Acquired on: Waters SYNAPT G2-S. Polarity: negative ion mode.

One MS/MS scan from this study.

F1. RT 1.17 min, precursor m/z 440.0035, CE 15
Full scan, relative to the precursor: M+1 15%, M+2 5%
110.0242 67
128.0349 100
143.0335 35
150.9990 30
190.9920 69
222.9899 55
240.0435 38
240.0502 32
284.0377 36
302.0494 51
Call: Unknown.
